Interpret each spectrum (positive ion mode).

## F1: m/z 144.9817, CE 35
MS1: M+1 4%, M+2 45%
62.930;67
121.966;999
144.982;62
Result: Likely inorganic or metal-containing ion. (p = 0.80). It comes off at 23.1 min.

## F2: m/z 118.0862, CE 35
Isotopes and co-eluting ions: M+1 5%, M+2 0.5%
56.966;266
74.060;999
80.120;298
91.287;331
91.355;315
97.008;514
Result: The ion is C5H12NO2+. Some main peaks are unassigned, so the spectrum may be mixed. It comes off at 22.7 min.

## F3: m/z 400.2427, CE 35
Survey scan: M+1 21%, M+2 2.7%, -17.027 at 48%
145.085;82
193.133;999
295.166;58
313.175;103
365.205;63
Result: Candidate ion formulas, none certain: C19H34N3O6+ (100% of fragment height). The first would be C19H33N3O6 as [M+H]+. If C19H34N3O6+: assigned ions: 365.205 C19H29N2O5+, 313.175 C15H25N2O5+, 295.166 C15H23N2O4+, 193.133 C11H17N2O+, 145.085 C7H13O3+. It comes off at 23.0 min.

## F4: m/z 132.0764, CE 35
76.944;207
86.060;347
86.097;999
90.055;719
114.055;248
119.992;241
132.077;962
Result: Fragments with one fitting formula: 90.055 C3H8NO2+, 86.060 C4H8NO+. The spectrum may be mixed. It comes off at 23.2 min.

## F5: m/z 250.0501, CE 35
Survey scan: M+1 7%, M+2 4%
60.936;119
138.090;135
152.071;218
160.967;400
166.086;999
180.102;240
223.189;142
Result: The ion is C7H17KNO4S+. Another ion of the same compound would help confirm this. Some main peaks are unassigned, so the spectrum may be mixed. It comes off at 23.1 min.

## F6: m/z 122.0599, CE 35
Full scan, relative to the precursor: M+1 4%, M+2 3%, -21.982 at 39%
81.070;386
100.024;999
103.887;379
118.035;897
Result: Best ion formula, uncertain: C7H8NO+. A better scan would help confirm this. Some main peaks are unassigned, so the spectrum may be mixed. It comes off at 23.2 min.

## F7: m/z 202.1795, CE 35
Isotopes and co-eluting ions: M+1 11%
62.061;82 <C2H8NO+ (loss of C9H16O)>
102.092;380 <C5H12NO+ (loss of C6H12O)>
123.117;23 <C9H15+ (loss of C2H9NO2)>
146.117;16 <C7H16NO2+ (loss of C4H8)>
202.180;999 <precursor>
Result: [M+H]+ of C11H23NO2, probably 4-Hydroxy-1-(2-hydroxyethyl)-2,2,6,6-tetramethylpiperidine, CC1(C)CC(O)CC(C)(C)N1CCO. Class: Piperidines. (p = 0.78). It comes off at 23.0 min.
Structure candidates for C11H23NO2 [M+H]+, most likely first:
4-Hydroxy-1-(2-hydroxyethyl)-2,2,6,6-tetramethylpiperidine, CC1(C)CC(O)CC(C)(C)N1CCO, p=78%
1-(2-hydroxyethyl)-2,2,5,6-tetramethylpiperidin-4-ol, CC1C(O)CC(C)(C)N(CCO)C1C, p=4%
1-(2-hydroxyethyl)-2,2,5,5-tetramethylpiperidin-4-ol, CC1(C)CN(CCO)C(C)(C)CC1O, p=4%
other, p=14%

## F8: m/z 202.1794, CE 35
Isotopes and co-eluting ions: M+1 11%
62.061;85 <C2H8NO+ (loss of C9H16O)>
85.065;29 <C5H9O+ (loss of C6H15NO)>
102.092;386 <C5H12NO+ (loss of C6H12O)>
123.117;33 <C9H15+ (loss of C2H9NO2)>
146.118;21 <C7H16NO2+ (loss of C4H8)>
202.180;999 <precursor>
Result: [M+H]+ of C11H23NO2, probably 4-Hydroxy-1-(2-hydroxyethyl)-2,2,6,6-tetramethylpiperidine, CC1(C)CC(O)CC(C)(C)N1CCO. Class: Piperidines. (p = 0.78). It comes off at 23.4 min.
Structure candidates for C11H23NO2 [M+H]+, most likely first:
4-Hydroxy-1-(2-hydroxyethyl)-2,2,6,6-tetramethylpiperidine, CC1(C)CC(O)CC(C)(C)N1CCO, p=78%
1-(2-hydroxyethyl)-2,2,5,6-tetramethylpiperidin-4-ol, CC1C(O)CC(C)(C)N(CCO)C1C, p=4%
1-(2-hydroxyethyl)-2,2,5,5-tetramethylpiperidin-4-ol, CC1(C)CN(CCO)C(C)(C)CC1O, p=4%
other, p=14%

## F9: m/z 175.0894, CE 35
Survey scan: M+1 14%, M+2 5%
76.202;54
88.022;999 <C3H6NS+ (loss of C4H9NO)>
90.190;49
130.032;941 <C5H8NOS+ (loss of C2H7N)>
148.700;63
165.573;62
Result: [M+H]+ of C7H14N2OS; best candidate, uncertain: N,N-dimethylmorpholine-4-carbothioamide, CN(C)C(=S)N1CCOCC1. (p = 0.59). It comes off at 22.6 min.
Structure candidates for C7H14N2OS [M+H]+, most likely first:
N,N-dimethylmorpholine-4-carbothioamide, CN(C)C(=S)N1CCOCC1, p=59%
other, p=41%

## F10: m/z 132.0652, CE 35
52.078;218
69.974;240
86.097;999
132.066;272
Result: Best ion formula, uncertain: C5H10NO3+. Some main peaks are unassigned, so the spectrum may be mixed. The spectrum may be mixed. It comes off at 22.9 min.

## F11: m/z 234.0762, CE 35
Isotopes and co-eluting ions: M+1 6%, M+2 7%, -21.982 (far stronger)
112.073;184 <C4H11NNaO+ (loss of C3H6O3S)>
144.993;999 <C3H6NaO3S+ (loss of C4H11NO)>
155.070;56
173.081;56
217.107;54
234.076;393 <precursor>
Result: [M+Na]+ of C7H17NO4S; best candidate, uncertain: C[N+](C)(CCO)CCCS(=O)(=O)[O-]. Class: Organic sulfonic acids and derivatives. (p = 0.59). It comes off at 22.7 min.
Structure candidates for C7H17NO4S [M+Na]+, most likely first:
C[N+](C)(CCO)CCCS(=O)(=O)[O-], p=59%
other, p=41%

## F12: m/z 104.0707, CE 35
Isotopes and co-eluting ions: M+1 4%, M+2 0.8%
54.048;51
57.034;226 <C3H5O+ (loss of CH5NO)>
57.074;56
58.066;137 <C3H8N+ (loss of CH2O2)>
86.060;999 <C4H8NO+ (loss of H2O)>
87.045;69 <C4H7O2+ (loss of NH3)>
104.071;754 <precursor>
Result: [M+H]+ of C4H9NO2; best candidate, uncertain: 3-aminoisobutanoic acid, CC(CN)C(=O)O. (p = 0.62). It comes off at 23.2 min.
Structure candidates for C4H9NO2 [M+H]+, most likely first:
3-aminoisobutanoic acid, CC(CN)C(=O)O, p=62%
other, p=38%

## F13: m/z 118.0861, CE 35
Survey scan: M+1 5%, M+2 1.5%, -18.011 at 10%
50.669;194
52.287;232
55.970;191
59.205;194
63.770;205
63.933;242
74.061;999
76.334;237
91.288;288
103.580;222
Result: The ion is C5H12NO2+. Some main peaks are unassigned, so the spectrum may be mixed. It comes off at 23.5 min.

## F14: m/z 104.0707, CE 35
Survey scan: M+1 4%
57.034;144 <C3H5O+ (loss of CH5NO)>
58.066;112 <C3H8N+ (loss of CH2O2)>
86.060;999 <C4H8NO+ (loss of H2O)>
87.044;86 <C4H7O2+ (loss of NH3)>
104.071;942 <precursor>
Result: [M+H]+ of C4H9NO2; best candidate, uncertain: 3-aminoisobutanoic acid, CC(CN)C(=O)O. (p = 0.62). It comes off at 22.8 min.
Structure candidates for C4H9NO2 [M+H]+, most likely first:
3-aminoisobutanoic acid, CC(CN)C(=O)O, p=62%
other, p=38%

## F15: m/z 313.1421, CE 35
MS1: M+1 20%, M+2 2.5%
91.055;999 <C7H7+>
149.023;435 <C8H5O3+ (loss of C11H16O)>
193.133;40
Result: Likely Benzyl butyl phthalate, CCCCOC(=O)c1ccccc1C(=O)OCc1ccccc1 or a close isomer (C19H20O4, [M+H]+). Class: Benzene and substituted derivatives. (p = 0.86). It comes off at 22.9 min.
Structure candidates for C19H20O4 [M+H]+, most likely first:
Benzyl butyl phthalate, CCCCOC(=O)c1ccccc1C(=O)OCc1ccccc1, p=86%
other, p=14%

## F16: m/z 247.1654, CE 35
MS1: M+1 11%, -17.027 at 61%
124.087;999 <C6H10N3+ (loss of C6H9N3)>
148.088;51 <C8H10N3+ (loss of C4H9N3)>
Result: Best ion formula, uncertain: C12H19N6+. (p = 0.74). It comes off at 23.5 min.

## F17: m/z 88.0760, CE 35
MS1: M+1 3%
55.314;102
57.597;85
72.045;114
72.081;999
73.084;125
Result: Ion C4H10NO+, likely [M+H]+ of C4H9NO; structure open. It comes off at 22.7 min.

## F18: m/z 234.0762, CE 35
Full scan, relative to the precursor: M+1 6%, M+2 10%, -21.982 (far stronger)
111.044;44 <C6H7O2+ (loss of CH10NNaO2S)>
112.073;160 <C4H11NNaO+ (loss of C3H6O3S)>
144.993;999 <C3H6NaO3S+ (loss of C4H11NO)>
155.070;57
163.004;44 <C3H8NaO4S+ (loss of C4H9N)>
173.081;91
217.107;99
234.074;262 <precursor>
Result: [M+Na]+ of C7H17NO4S; best candidate, uncertain: C[N+](C)(CCO)CCCS(=O)(=O)[O-]. Class: Organic sulfonic acids and derivatives. (p = 0.59). It comes off at 23.2 min.
Structure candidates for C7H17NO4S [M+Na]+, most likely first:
C[N+](C)(CCO)CCCS(=O)(=O)[O-], p=59%
other, p=41%

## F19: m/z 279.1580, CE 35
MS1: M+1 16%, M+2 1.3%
149.023;999 <C8H5O3+ (loss of C8H18O)>
Result: [M+H]+ of C16H22O4; best candidate, uncertain: MEHP, CCCCC(CC)COC(=O)c1ccccc1C(=O)O. Class: Benzene and substituted derivatives. (p = 0.65). It comes off at 23.0 min.
Structure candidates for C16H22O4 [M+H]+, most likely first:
MEHP, CCCCC(CC)COC(=O)c1ccccc1C(=O)O, p=65%
Octyl hydrogen phthalate, CCCCCCCCOC(=O)c1ccccc1C(=O)O, p=4%
other, p=31%

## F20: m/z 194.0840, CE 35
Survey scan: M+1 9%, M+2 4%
71.074;37
72.081;533 <C4H10N+ (loss of C3H6O3S)>
123.011;285 <C3H7O3S+ (loss of C4H9N)>
135.044;40
141.021;55
147.080;299
194.084;999 <precursor>
Result: Best ion formula, uncertain: C7H16NO3S+. (p = 0.77). It comes off at 23.3 min.

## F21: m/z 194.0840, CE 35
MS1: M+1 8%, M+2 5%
71.073;39
72.081;493 <C4H10N+ (loss of C3H6O3S)>
123.011;270 <C3H7O3S+ (loss of C4H9N)>
135.044;34
141.021;43
147.080;189
194.084;999 <precursor>
Result: Best ion formula, uncertain: C7H16NO3S+. (p = 0.77). It comes off at 22.8 min.

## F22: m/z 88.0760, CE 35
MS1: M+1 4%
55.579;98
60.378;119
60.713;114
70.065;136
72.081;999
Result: Ion C4H10NO+, likely [M+H]+ of C4H9NO; structure open. It comes off at 23.7 min.

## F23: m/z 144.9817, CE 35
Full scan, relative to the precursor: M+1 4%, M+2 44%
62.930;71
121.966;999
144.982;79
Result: Likely inorganic or metal-containing ion. A better scan would help confirm this. (p = 0.78). It comes off at 23.5 min.

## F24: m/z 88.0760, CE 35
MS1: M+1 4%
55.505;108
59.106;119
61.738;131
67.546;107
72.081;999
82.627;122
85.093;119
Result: The ion is C4H10NO+. A better scan would help confirm this. It comes off at 23.1 min.

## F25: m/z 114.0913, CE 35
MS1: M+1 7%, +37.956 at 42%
54.518;126
70.066;999 <C4H8N+ (loss of C2H4O)>
78.390;144
88.076;344 <C4H10NO+ (loss of C2H2)>
Result: Ion C6H12NO+, likely [M+H]+ of C6H11NO; structure open. (p = 0.86). It comes off at 23.0 min.
Structure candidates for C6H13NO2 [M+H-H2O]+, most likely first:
4-(2-Hydroxyethyl)morpholine, OCCN1CCOCC1, p=16%
other, p=84%

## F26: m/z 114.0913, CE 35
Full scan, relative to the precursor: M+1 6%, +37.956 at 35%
68.402;109
70.066;999 <C4H8N+ (loss of C2H4O)>
88.076;273 <C4H10NO+ (loss of C2H2)>
88.423;126
98.402;109
99.662;114
103.393;133
112.570;109
Result: Ion C6H12NO+, likely [M+H]+ of C6H11NO; structure open. (p = 0.86). It comes off at 23.4 min.
Structure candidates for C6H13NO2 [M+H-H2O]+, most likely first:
4-(2-Hydroxyethyl)morpholine, OCCN1CCOCC1, p=16%
other, p=84%

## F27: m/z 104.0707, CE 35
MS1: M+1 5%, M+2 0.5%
51.895;51
57.034;122 <C3H5O+ (loss of CH5NO)>
58.066;94 <C3H8N+ (loss of CH2O2)>
86.060;999 <C4H8NO+ (loss of H2O)>
87.045;91 <C4H7O2+ (loss of NH3)>
104.071;750 <precursor>
Result: [M+H]+ of C4H9NO2; best candidate, uncertain: 3-aminoisobutanoic acid, CC(CN)C(=O)O. (p = 0.62). It comes off at 23.6 min.
Structure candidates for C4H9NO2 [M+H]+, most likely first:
3-aminoisobutanoic acid, CC(CN)C(=O)O, p=62%
other, p=38%

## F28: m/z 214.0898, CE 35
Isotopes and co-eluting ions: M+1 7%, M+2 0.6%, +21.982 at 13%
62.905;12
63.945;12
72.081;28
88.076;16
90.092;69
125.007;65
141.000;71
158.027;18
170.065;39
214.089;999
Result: Best ion formula, uncertain: C7H18NO4S+. What was isolated is the M+2 isotope of that ion. It comes off at 23.4 min.

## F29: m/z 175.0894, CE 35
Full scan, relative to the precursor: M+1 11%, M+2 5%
78.875;44
88.022;914 <C3H6NS+ (loss of C4H9NO)>
130.032;999 <C5H8NOS+ (loss of C2H7N)>
147.077;45
Result: [M+H]+ of C7H14N2OS; best candidate, uncertain: N,N-dimethylmorpholine-4-carbothioamide, CN(C)C(=S)N1CCOCC1. A better scan would help confirm this. (p = 0.55). It comes off at 23.6 min.
Structure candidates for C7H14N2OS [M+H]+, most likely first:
N,N-dimethylmorpholine-4-carbothioamide, CN(C)C(=S)N1CCOCC1, p=55%
other, p=45%

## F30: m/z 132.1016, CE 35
57.909;190
69.071;457 <C5H9+ (loss of CH5NO2)>
78.981;225
86.097;999 <C5H12N+ (loss of CH2O2)>
103.978;238
Result: Ion C6H14NO2+, likely [M+H]+ of C6H13NO2; structure open. Class: Carboxylic acids and derivatives. (p = 0.84) The spectrum may be mixed. It comes off at 22.7 min.
Structure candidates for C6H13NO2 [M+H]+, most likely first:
Leucine, CC(C)CC(N)C(=O)O, p=32%
Norleucine, CCCCC(N)C(=O)O, p=10%
Isoleucine, CCC(C)C(N)C(=O)O, p=4%
other, p=54%

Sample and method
Sample origin: Mus musculus
Acquired on: Thermo Q Exactive Orbitrap
Study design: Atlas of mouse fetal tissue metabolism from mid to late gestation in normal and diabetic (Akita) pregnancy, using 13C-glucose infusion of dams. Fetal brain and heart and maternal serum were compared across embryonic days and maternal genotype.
Genotype: wild type dam
Treatment: 13C-glucose infusion of dam for 3 hours
Material: fetal brain
Health: normal pregnancy (euglycemic)
Time: embryonic day 15
Project: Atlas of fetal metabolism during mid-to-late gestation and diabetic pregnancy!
